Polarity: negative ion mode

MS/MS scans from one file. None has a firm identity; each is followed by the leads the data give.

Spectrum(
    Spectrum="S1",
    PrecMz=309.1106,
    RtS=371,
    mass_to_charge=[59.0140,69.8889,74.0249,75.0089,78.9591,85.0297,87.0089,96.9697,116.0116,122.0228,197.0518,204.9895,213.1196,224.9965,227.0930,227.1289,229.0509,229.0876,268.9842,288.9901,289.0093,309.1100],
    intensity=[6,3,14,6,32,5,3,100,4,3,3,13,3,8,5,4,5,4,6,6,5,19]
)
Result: Tentative composition C12H22O7P-. Confidence 0.64.

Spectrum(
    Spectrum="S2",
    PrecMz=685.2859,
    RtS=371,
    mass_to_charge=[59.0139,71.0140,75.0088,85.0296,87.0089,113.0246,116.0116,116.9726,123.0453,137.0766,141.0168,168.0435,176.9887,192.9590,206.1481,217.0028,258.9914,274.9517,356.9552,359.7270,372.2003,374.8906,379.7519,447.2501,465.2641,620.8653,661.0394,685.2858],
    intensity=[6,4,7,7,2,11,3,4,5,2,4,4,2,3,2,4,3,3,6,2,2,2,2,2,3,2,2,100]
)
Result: Tentative composition C36H45O13-. Confidence 0.63.

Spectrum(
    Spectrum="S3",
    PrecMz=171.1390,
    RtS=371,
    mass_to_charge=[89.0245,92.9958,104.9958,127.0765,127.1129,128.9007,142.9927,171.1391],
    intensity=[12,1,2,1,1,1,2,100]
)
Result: C10H19O2-; most likely C10H20O2 as [M-H]-. No structure assigned.

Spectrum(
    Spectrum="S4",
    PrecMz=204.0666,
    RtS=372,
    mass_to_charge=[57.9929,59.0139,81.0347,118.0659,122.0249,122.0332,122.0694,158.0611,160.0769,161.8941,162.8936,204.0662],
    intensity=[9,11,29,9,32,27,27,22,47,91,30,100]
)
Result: Losses from the precursor: CO2 to 160.0769, CH2O2 to 158.0611. Tentative composition C11H10NO3-.

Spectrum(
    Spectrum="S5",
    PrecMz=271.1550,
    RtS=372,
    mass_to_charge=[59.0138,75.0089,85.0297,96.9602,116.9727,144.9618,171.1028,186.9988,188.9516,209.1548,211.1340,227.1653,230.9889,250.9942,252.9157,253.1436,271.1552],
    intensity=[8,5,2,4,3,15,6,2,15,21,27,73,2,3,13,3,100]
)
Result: Losses from the precursor: CO2 to 227.1653, C2H4O2 to 211.1340. Candidate ion formulas, none certain: C14H23O5- (score 0.92, explains 56%). If right, neutral C14H24O5, [M-H]-.

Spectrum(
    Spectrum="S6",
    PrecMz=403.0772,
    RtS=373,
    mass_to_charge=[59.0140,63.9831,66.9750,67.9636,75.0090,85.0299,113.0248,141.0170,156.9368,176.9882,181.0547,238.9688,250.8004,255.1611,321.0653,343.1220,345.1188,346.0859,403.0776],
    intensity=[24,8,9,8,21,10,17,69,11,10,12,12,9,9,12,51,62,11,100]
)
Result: Unassigned.

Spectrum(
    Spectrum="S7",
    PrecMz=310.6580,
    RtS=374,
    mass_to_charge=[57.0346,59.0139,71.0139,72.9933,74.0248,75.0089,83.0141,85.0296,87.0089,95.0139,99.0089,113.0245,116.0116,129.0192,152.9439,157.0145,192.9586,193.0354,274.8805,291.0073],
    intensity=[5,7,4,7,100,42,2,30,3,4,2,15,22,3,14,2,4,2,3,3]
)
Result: Not annotated.

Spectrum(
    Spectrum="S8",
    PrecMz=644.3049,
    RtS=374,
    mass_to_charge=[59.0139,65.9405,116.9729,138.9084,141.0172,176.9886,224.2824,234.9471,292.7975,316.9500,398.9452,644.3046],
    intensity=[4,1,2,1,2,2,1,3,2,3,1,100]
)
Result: Tentative composition C32H47NNaO11-. Another ion of the same compound would help confirm this.

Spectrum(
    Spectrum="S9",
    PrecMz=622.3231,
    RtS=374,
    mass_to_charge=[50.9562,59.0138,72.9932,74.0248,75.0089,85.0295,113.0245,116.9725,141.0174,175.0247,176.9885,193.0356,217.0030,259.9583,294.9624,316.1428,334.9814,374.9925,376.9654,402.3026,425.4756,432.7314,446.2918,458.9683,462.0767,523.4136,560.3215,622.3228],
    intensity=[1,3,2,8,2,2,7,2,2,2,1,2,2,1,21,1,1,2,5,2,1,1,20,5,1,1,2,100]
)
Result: Losses from the precursor: C6H8O6 to 446.2918. C32H48NO11-; most likely C32H49NO11 as [M-H]-. No structure assigned. Confidence 0.80.

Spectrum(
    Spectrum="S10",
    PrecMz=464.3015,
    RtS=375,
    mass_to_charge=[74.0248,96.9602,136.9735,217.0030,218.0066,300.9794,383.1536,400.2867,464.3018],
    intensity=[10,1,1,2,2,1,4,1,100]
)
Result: C26H42NO6-; most likely C26H43NO6 as [M-H]-. No structure assigned. Confidence 0.92.
Ranked candidates for C26H43NO6 [M-H]-: CC(CCC(=O)NCC(=O)O)C1CCC2C3CC(O)C4C(O)CCCC4(C)C3CC(O)C12C 20%; CC(CCC(=O)NCC(=O)O)C1CCC2C3C(O)CC4CC(O)CCC4(C)C3CC(C)C12O 17%; CC(CCC(=O)NCC(=O)O)C1CCC2C3CC(O)C4CC(O)CCC4(C)C3CC(O)C12C 8%; glycohyocholic acid, CC(CCC(=O)NCC(=O)O)C1CCC2C3C(O)C(O)C4CC(O)CCC4(C)C3CCC12C 5%; CC(CCC(=O)NCC(=O)O)C1CCC2C3(O)CCC4CC(O)CCC4(C)C3CC(O)C12C 4%; other 46%

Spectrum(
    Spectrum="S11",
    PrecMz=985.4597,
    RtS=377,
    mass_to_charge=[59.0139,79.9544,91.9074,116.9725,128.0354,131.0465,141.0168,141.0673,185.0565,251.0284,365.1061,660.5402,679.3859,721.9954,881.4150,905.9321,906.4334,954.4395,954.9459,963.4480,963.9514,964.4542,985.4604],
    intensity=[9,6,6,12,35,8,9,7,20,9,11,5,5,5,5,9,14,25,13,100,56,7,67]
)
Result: Unassigned.

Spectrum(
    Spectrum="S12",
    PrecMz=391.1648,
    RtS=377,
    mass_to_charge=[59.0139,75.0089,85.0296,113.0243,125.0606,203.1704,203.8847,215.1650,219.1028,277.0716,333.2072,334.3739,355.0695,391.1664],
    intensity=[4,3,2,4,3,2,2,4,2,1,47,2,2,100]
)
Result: Unassigned.

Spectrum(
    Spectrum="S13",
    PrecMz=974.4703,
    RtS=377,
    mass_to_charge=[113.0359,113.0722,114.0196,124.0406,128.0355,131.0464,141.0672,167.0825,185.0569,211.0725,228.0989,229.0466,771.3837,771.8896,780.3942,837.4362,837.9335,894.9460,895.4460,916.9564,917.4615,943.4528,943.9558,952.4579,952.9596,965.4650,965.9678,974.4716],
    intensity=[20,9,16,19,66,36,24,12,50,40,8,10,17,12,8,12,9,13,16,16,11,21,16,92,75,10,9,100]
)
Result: Not annotated.

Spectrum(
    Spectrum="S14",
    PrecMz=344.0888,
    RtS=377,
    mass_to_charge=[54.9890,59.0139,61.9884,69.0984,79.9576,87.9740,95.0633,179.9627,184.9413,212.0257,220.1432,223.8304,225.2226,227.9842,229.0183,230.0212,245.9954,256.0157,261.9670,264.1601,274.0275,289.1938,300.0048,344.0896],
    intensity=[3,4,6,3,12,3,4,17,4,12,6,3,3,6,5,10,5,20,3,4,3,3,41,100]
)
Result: Ion formula C15H19O7S-; adduct and structure open. What was isolated is the M+1 isotope of that ion.

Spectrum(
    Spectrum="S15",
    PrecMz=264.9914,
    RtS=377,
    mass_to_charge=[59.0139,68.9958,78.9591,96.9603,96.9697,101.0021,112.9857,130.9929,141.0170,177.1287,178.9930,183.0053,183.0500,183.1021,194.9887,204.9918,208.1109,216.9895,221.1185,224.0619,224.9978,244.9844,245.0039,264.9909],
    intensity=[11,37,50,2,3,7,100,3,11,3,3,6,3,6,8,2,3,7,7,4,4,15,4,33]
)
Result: Losses from the precursor: HF to 244.9844.

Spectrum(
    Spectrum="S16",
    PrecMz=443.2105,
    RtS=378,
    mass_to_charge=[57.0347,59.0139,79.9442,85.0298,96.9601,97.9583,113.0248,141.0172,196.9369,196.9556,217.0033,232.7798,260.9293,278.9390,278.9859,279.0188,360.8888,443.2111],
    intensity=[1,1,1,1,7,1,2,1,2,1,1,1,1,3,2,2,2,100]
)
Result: No confident match or formula.

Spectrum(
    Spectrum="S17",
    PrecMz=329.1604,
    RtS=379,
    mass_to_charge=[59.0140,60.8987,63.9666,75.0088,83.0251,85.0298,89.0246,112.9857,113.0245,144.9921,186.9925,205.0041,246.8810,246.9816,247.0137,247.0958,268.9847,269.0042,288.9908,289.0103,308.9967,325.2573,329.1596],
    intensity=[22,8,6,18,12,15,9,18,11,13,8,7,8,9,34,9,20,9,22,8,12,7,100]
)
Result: C16H25O7-; most likely C16H26O7 as [M-H]-. No structure assigned.

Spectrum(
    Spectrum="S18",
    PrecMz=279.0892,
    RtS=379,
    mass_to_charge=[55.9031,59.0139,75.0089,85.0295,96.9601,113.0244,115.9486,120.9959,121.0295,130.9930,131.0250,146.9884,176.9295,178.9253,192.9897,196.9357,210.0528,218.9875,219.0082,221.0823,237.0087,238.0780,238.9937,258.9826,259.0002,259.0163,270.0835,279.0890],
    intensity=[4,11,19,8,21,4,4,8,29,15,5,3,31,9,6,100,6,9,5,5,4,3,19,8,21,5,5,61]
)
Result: Not annotated.

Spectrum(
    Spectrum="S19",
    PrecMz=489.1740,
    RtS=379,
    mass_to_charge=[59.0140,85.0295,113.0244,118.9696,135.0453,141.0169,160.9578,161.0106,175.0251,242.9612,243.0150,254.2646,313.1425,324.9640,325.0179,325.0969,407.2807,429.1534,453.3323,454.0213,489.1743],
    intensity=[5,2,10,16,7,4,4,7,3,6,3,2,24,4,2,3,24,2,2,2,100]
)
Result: Losses from the precursor: C6H8O6 to 313.1425. Ion formula C23H30NaO10-; adduct and structure open. Another ion of the same compound would help confirm this.
